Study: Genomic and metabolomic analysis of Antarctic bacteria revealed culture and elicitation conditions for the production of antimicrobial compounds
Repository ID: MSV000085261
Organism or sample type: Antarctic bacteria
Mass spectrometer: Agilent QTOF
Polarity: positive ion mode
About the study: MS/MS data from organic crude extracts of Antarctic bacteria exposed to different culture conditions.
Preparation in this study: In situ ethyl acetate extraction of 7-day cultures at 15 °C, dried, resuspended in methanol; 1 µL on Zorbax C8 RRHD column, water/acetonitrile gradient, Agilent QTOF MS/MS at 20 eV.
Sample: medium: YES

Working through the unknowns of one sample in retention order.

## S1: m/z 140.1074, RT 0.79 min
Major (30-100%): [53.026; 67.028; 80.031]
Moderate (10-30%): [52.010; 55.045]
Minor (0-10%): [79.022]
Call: Best ion formula, uncertain: C8H14NO+. Another ion of the same compound would help confirm this. Much of the strong signal is not assigned to this ion.

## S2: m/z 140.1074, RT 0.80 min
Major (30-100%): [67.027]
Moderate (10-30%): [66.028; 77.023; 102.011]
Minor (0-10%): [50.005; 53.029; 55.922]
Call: Best ion formula, uncertain: C8H14NO+. Another ion of the same compound would help confirm this. Much of the strong signal is not assigned to this ion.

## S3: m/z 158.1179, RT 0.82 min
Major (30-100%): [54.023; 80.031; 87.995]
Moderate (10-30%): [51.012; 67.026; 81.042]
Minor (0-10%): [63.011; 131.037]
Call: Best ion formula, uncertain: C8H16NO2+. This scan alone may not settle the call. Much of the strong signal is not assigned to this ion.

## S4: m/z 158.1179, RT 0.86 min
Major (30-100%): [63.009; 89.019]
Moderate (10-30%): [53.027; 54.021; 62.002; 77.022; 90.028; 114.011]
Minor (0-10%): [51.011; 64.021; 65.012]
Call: Best ion formula, uncertain: C8H16NO2+.

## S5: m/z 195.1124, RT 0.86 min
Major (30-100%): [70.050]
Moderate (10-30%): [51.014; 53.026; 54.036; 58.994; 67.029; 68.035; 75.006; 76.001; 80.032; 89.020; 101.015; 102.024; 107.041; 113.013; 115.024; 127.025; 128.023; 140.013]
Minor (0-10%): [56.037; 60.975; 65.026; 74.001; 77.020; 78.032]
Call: Best ion formula, uncertain: C10H15N2O2+. This scan alone may not settle the call. Much of the strong signal is not assigned to this ion.

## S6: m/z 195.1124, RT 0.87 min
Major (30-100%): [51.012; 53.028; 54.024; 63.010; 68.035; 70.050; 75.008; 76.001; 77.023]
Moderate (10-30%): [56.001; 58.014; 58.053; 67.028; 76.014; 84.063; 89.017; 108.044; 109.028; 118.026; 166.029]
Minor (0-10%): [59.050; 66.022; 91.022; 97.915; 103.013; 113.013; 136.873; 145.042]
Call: Best ion formula, uncertain: C10H15N2O2+. This scan alone may not settle the call. Much of the strong signal is not assigned to this ion.

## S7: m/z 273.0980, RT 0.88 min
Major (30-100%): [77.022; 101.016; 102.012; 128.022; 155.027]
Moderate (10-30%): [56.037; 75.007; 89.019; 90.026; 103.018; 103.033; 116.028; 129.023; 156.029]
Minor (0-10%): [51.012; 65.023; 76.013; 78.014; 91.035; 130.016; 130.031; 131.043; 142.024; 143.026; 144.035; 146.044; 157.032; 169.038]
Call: Low-mass fragments fit 77.022 C2H5O3+, 75.007 C2H3O3+.

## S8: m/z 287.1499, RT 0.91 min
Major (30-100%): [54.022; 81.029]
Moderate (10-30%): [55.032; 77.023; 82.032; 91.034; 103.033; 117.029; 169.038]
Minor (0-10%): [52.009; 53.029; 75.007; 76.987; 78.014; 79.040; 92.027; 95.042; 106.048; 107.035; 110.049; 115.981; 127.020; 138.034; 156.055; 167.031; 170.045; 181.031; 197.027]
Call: Low-mass fragments fit 77.023 C2H5O3+, 75.007 C2H3O3+.

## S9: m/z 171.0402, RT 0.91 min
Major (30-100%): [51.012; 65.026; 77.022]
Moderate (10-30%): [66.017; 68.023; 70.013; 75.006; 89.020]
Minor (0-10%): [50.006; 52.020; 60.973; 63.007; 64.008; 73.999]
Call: The ion is C9H8NaO2+. Another ion of the same compound would help confirm this. Much of the strong signal is not assigned to this ion.

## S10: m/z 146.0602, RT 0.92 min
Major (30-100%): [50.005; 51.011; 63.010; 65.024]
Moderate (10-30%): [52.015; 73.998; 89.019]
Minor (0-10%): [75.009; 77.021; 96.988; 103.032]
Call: Best ion formula, uncertain: C9H8NO+.

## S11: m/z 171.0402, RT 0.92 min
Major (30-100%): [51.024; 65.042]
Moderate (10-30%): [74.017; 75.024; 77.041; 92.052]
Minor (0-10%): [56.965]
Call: Best ion formula, uncertain: C9H8NaO2+. Another ion of the same compound would help confirm this. Much of the strong signal is not assigned to this ion.

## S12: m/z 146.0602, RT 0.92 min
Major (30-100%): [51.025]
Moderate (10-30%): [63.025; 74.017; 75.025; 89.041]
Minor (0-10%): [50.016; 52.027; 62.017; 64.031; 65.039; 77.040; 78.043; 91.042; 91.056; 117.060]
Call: The ion is C9H8NO+. This scan alone may not settle the call. Much of the strong signal is not assigned to this ion.

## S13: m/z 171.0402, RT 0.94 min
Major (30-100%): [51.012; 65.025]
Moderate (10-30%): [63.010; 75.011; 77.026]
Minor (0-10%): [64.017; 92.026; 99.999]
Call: The ion is C9H8NaO2+. Another ion of the same compound would help confirm this. Much of the strong signal is not assigned to this ion.

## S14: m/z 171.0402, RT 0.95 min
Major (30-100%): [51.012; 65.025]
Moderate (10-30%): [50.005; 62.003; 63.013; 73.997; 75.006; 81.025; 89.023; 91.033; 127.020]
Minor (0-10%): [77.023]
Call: Best ion formula, uncertain: C9H8NaO2+. Another ion of the same compound would help confirm this. Much of the strong signal is not assigned to this ion.

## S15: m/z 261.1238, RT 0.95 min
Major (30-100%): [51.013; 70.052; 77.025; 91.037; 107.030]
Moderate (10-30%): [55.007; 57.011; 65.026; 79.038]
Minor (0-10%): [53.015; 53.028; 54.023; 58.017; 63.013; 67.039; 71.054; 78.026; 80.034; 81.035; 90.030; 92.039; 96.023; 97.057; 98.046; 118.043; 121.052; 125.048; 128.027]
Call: [M+H]+ of C14H16N2O3; a weak lead is cyclo(tyrosyl-prolyl), O=C1NC(Cc2ccc(O)cc2)C(=O)N2CCCC12 or something close to it. Class: Carboxylic acids and derivatives. This scan alone may not settle the call.
Structure candidates for C14H16N2O3 [M+H]+, most likely first: cyclo(tyrosyl-prolyl), O=C1NC(Cc2ccc(O)cc2)C(=O)N2CCCC12, p=0.66 | something else, p=0.34
Peaks: 79.038: C2H7O3+ | 80.034: CH6NO3+ | 91.037: C3H7O3+

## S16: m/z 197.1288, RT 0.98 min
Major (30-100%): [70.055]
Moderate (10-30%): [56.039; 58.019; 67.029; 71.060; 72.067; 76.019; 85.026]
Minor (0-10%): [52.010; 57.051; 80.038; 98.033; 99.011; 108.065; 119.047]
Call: Best ion formula, uncertain: C10H17N2O2+. This scan alone may not settle the call. Much of the strong signal is not assigned to this ion.

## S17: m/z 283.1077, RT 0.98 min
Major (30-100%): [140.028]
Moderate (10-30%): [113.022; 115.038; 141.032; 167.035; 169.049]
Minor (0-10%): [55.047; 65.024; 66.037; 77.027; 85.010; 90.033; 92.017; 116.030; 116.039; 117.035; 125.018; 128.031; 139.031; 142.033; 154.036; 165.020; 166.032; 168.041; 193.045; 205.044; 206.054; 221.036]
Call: The ion is C16H15N2O3+. This scan alone may not settle the call. Much of the strong signal is not assigned to this ion.

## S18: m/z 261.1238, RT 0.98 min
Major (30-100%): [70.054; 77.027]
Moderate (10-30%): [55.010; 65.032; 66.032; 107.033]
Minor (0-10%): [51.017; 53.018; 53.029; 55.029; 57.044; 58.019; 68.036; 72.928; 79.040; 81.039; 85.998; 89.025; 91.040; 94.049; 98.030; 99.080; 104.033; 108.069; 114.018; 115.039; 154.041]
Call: Best ion formula, uncertain: C14H17N2O3+. This scan alone may not settle the call. Much of the strong signal is not assigned to this ion.

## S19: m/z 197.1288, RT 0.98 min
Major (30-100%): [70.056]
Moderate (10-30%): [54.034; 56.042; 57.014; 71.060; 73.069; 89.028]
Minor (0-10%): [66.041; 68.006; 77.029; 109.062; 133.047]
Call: Best ion formula, uncertain: C10H17N2O2+. This scan alone may not settle the call. Much of the strong signal is not assigned to this ion.
